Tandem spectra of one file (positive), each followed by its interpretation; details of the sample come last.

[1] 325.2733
81.0713 | 109 = C6H9+; 95.0874 | 164 = C7H11+; 96.0490 | 116; 109.0850 | 96; 123.1173 | 192 = C9H15+; 131.0821 | 114; 152.1282 | 96; 167.1092 | 124; 167.1255 | 99; 195.1376 | 114 = C12H19O2+; 223.1671 | 121 = C14H23O2+; 265.2562 | 101; 279.2498 | 98; 307.2248 | 263; 307.2628 | 1000 = C20H35O2+ (H2O lost); 308.2670 | 383; 323.0839 | 113; 325.2711 | 409 = C20H37O3+ precursor
Call: Tentative composition C20H37O3+. (p = 0.81). Eluted at 416 s.
Possible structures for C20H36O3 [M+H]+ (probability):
  CC(CCC1C(C)(O)CCC2C(C)(C)CCCC21C)CC(=O)O (43%)
  not listed (57%)

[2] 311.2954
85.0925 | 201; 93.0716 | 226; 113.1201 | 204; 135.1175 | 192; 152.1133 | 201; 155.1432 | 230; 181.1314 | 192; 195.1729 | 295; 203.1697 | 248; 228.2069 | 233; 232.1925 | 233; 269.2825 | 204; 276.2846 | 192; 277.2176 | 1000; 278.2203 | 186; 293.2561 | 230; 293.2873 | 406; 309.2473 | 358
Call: Tentative composition C20H39O2+. This scan alone may not settle the call. Eluted at 420 s.

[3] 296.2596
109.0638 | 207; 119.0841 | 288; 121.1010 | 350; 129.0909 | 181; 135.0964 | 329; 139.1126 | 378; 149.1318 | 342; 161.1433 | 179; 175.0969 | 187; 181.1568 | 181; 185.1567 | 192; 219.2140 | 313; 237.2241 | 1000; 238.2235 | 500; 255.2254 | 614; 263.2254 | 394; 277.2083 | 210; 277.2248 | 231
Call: Tentative composition C18H34NO2+. This scan alone may not settle the call. Much of the strong signal is not assigned to this ion. Eluted at 427 s.

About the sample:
Source given for the study: environmental samples
Instrument: maXis
Study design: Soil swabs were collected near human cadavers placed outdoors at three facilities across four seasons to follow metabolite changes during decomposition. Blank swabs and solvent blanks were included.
Setting: temperate forest facility
Method: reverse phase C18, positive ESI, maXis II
Treatment: cadaver decomposition
Material: soil swab near human cadaver
Data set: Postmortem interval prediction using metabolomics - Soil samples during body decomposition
